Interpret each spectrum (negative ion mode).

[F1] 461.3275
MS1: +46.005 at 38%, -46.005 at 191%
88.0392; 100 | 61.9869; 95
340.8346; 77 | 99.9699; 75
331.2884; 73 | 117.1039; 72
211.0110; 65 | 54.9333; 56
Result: Ion formula probably C28H45O5-. Much of the strong signal is not assigned to this ion. Retention time: 6.1 min. Energy setting: 60.

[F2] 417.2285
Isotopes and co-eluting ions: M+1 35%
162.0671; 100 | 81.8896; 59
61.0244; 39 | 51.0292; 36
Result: Ion formula probably C24H33O6-. Retention time: 6.3 min. Energy setting: 60.

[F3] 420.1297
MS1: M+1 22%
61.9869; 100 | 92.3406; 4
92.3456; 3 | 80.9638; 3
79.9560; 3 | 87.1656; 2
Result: Ion formula probably C20H22NO9-. Another ion of the same compound would help confirm this. Retention time: 4.7 min. Energy setting: 60.

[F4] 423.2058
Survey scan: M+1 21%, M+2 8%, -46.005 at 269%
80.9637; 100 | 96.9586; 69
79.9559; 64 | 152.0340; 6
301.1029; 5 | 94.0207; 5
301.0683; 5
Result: Ion formula probably C19H35O8S-. Another ion of the same compound would help confirm this. Retention time: 5.5 min. Energy setting: 60.

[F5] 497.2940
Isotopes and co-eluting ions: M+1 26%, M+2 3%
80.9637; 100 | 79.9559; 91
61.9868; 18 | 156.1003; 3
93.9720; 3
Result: Ion formula probably C27H45O6S-. Another ion of the same compound would help confirm this. Retention time: 5.8 min. Energy setting: 60.

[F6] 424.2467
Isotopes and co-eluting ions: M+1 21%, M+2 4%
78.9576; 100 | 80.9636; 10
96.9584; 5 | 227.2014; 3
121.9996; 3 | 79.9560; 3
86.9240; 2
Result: Ion formula C19H39NO7P-; adduct and structure open. A better scan would help confirm this. Retention time: 6.3 min. Energy setting: 60.

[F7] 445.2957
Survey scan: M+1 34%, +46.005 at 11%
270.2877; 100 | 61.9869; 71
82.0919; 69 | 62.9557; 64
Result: Ion formula probably C27H41O5-. Much of the strong signal is not assigned to this ion. Retention time: 6.6 min. Energy setting: 60.

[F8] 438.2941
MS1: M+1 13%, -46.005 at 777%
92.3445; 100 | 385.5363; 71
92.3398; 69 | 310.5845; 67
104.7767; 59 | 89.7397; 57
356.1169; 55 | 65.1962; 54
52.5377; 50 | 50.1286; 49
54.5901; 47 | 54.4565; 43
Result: Ion formula probably C25H41O6-. What was isolated is the M+1 isotope of that ion. Retention time: 6.1 min. Energy setting: 60.

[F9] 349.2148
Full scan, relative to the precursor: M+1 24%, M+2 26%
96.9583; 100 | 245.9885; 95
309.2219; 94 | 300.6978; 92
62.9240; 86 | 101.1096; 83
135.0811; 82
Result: Ion formula probably C18H34ClO4-. Another ion of the same compound would help confirm this. Much of the strong signal is not assigned to this ion. Retention time: 5.9 min. Energy setting: 60.

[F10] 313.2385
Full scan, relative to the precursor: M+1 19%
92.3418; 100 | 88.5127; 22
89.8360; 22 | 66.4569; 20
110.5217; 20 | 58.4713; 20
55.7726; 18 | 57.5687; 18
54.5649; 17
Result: Ion formula probably C18H33O4-. A better scan would help confirm this. Much of the strong signal is not assigned to this ion. Retention time: 5.2 min. Energy setting: 60.

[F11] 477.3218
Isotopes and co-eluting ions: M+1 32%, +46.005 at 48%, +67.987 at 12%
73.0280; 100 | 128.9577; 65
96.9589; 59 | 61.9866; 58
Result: Ion formula probably C28H45O6-. Much of the strong signal is not assigned to this ion. Retention time: 4.8 min. Energy setting: 60.

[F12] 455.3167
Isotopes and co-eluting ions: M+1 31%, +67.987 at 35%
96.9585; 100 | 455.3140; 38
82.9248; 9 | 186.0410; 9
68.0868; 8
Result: Ion formula probably C29H43O4-. Much of the strong signal is not assigned to this ion. Retention time: 6.7 min. Energy setting: 60.

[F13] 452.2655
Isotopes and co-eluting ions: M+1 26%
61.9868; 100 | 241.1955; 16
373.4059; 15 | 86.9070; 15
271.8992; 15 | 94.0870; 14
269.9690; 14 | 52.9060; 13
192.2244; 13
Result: Ion formula probably C24H38NO7-. A better scan would help confirm this. Much of the strong signal is not assigned to this ion. Retention time: 6.0 min. Energy setting: 60.

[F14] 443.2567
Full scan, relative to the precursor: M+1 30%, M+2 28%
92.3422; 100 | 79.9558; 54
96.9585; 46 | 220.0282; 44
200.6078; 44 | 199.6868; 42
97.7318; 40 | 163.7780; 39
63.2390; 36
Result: Ion formula probably C24H40ClO5-. Another ion of the same compound would help confirm this. Much of the strong signal is not assigned to this ion. Retention time: 4.6 min. Energy setting: 60.

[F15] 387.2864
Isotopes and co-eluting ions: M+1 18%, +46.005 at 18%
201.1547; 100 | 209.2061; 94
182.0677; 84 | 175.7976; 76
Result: Ion formula probably C20H39N2O5-. Much of the strong signal is not assigned to this ion. Retention time: 5.0 min. Energy setting: 60.

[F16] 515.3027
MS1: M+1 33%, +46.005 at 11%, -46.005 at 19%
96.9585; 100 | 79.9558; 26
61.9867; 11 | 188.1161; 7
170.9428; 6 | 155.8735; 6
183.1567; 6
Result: Ion formula probably C30H43O7-. A better scan would help confirm this. Much of the strong signal is not assigned to this ion. Retention time: 5.5 min. Energy setting: 60.

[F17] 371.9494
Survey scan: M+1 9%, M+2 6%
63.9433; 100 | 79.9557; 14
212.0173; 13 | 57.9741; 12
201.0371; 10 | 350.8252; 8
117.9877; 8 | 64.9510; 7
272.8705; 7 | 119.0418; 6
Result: Likely inorganic or metal-containing ion. Retention time: 5.7 min. Energy setting: 60.

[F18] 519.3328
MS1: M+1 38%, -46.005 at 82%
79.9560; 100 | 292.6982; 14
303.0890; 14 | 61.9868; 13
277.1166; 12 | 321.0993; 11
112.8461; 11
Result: Ion formula probably C30H47O7-. Another ion of the same compound would help confirm this. Much of the strong signal is not assigned to this ion. Retention time: 5.9 min. Energy setting: 60.

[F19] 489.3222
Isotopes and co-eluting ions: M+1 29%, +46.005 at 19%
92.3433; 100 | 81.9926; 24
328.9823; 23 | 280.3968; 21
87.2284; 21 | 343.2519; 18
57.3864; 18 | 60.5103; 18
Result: Ion formula probably C29H45O6-. Much of the strong signal is not assigned to this ion. Retention time: 5.5 min. Energy setting: 60.

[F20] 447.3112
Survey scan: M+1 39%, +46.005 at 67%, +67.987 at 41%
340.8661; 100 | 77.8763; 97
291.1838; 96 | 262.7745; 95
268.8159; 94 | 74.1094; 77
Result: Ion formula probably C27H43O5-. Another ion of the same compound would help confirm this. Much of the strong signal is not assigned to this ion. Retention time: 5.2 min. Energy setting: 60.

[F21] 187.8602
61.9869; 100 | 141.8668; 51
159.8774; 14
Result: Likely inorganic or metal-containing ion. Retention time: 6.6 min. Energy setting: 60.

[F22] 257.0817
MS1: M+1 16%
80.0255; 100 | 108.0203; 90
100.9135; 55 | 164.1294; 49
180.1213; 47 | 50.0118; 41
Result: Likely formula C15H14O4 ([M-H]-, ion C15H13O4-). Much of the strong signal is not assigned to this ion. Retention time: 4.9 min. Energy setting: 60.

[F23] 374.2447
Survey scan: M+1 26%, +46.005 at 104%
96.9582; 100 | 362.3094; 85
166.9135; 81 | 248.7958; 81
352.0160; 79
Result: Ion formula probably C21H32N3O3-. Another ion of the same compound would help confirm this. Much of the strong signal is not assigned to this ion. Retention time: 6.4 min. Energy setting: 60.

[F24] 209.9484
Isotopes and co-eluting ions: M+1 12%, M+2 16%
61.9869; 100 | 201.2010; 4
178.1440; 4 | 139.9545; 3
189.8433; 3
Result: Likely inorganic or metal-containing ion. Retention time: 6.5 min. Energy setting: 60.

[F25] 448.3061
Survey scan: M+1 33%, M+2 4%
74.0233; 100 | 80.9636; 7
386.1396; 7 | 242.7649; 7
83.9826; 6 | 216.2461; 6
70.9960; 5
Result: Ion formula probably C26H42NO5-. A better scan would help confirm this. Retention time: 5.8 min. Energy setting: 60.

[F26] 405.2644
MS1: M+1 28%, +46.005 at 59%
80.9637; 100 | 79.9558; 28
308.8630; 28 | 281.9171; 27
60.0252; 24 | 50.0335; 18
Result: Ion formula probably C24H37O5-. Much of the strong signal is not assigned to this ion. Retention time: 5.4 min. Energy setting: 60.

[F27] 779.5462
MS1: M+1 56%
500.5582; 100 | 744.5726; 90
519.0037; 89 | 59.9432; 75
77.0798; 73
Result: Ion formula C48H75O8-; adduct and structure open. Another ion of the same compound would help confirm this. Much of the strong signal is not assigned to this ion. Retention time: 6.0 min. Energy setting: 60.

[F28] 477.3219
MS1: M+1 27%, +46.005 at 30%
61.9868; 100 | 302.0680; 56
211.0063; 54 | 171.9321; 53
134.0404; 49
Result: Ion formula probably C28H45O6-. Much of the strong signal is not assigned to this ion. Retention time: 5.8 min. Energy setting: 60.

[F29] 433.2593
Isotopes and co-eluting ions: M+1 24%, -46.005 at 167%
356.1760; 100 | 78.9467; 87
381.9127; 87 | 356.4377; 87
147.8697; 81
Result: Ion formula probably C25H37O6-. Much of the strong signal is not assigned to this ion. Retention time: 5.2 min. Energy setting: 60.

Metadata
Sample origin: Rattus norvegicus
Acquired on: Thermo Q Exactive Orbitrap
Sample metadata: health: CCl4-induced liver fibrosis; material: feces; dose: 0.07875 g/kg body weight; time: 2 weeks; treatment: Rhododendron molle extract; chromatography: Reversed phase; ACQUITY UPLC HSS T3 (100 x 2.1mm, 1.8um)
Title: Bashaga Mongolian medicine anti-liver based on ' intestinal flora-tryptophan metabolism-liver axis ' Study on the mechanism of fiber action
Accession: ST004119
